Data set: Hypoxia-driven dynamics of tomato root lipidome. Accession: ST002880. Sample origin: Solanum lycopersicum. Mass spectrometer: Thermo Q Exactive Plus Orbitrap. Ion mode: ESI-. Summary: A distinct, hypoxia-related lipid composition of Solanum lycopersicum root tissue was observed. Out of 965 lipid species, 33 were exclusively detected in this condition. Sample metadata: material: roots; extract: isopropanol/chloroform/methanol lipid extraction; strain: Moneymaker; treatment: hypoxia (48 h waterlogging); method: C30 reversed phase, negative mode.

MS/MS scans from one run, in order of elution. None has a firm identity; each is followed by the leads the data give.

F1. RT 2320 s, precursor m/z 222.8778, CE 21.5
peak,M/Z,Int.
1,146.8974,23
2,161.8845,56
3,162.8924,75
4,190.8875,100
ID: Reads as inorganic or metal-containing ion.

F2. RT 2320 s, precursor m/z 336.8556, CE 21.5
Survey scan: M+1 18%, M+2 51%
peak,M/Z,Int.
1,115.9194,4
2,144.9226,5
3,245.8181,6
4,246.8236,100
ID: Reads as inorganic or metal-containing ion. A better scan would help confirm this.

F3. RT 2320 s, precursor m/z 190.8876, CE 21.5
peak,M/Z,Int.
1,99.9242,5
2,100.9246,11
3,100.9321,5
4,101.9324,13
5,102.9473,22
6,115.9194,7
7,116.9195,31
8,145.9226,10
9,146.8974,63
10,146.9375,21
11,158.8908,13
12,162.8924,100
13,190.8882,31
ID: Reads as inorganic or metal-containing ion. The spectrum may be mixed.

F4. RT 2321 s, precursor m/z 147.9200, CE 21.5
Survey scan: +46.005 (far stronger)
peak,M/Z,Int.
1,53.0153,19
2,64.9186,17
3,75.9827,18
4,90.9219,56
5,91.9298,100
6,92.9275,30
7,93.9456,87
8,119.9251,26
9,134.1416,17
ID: Reads as inorganic or metal-containing ion.

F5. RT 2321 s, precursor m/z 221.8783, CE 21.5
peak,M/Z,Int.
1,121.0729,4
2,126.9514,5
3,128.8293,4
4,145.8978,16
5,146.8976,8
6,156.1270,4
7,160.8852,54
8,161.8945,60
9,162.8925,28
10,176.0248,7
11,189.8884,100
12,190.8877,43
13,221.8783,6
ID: Reads as inorganic or metal-containing ion.

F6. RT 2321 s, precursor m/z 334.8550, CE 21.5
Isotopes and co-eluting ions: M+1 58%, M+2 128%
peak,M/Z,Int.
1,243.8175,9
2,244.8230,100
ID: Reads as inorganic or metal-containing ion.

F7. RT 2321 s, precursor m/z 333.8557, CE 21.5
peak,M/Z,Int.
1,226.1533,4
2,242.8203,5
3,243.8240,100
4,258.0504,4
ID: Reads as inorganic or metal-containing ion.

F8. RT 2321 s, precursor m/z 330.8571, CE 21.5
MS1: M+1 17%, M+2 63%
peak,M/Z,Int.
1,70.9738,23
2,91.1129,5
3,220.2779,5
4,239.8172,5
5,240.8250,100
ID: Reads as inorganic or metal-containing ion. A better scan would help confirm this.

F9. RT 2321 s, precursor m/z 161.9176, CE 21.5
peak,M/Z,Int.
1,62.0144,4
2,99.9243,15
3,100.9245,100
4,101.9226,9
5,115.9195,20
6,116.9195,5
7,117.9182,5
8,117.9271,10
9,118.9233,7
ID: Reads as inorganic or metal-containing ion. The spectrum may be mixed.

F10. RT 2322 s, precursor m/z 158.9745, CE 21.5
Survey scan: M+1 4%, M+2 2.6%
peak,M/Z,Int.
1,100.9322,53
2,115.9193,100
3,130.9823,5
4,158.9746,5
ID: Reads as inorganic or metal-containing ion.

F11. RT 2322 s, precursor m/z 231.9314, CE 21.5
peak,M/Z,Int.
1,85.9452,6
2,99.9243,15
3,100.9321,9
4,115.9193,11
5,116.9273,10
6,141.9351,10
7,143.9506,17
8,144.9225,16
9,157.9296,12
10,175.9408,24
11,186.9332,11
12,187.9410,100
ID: Reads as inorganic or metal-containing ion.

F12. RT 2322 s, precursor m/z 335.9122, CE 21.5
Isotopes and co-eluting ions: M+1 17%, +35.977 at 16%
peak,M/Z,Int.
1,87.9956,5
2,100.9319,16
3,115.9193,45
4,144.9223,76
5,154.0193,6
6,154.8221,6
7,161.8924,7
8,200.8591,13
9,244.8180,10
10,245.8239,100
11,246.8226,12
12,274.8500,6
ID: Reads as inorganic or metal-containing ion.

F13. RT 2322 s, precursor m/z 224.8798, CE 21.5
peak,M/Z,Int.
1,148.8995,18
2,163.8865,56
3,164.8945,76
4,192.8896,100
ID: Reads as inorganic or metal-containing ion.

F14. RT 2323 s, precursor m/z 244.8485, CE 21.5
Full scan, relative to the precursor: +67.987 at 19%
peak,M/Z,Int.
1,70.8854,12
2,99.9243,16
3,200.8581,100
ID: Reads as inorganic or metal-containing ion. A better scan would help confirm this.

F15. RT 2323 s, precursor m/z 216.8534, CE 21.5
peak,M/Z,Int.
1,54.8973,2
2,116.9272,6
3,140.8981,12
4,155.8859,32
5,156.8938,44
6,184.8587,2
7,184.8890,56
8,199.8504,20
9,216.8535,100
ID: Reads as inorganic or metal-containing ion. The spectrum may be mixed.

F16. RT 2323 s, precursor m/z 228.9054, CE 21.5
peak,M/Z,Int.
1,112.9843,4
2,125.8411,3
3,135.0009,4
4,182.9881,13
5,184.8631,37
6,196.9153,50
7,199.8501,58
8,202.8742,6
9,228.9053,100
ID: Reads as inorganic or metal-containing ion.

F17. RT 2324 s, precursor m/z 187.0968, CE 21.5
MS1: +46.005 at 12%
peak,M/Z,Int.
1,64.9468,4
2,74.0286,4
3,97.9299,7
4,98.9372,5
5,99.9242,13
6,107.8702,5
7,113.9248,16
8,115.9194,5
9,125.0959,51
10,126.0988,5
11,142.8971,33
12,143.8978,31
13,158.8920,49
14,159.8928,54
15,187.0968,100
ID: Reads as inorganic or metal-containing ion. A better scan would help confirm this.

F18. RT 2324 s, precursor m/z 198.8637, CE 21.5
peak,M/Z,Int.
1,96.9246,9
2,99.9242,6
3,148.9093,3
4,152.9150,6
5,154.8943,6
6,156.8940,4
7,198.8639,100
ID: Reads as inorganic or metal-containing ion. The spectrum may be mixed.

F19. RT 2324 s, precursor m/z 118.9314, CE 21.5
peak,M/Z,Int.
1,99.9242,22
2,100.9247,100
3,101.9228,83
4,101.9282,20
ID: Reads as inorganic or metal-containing ion. The spectrum may be mixed.
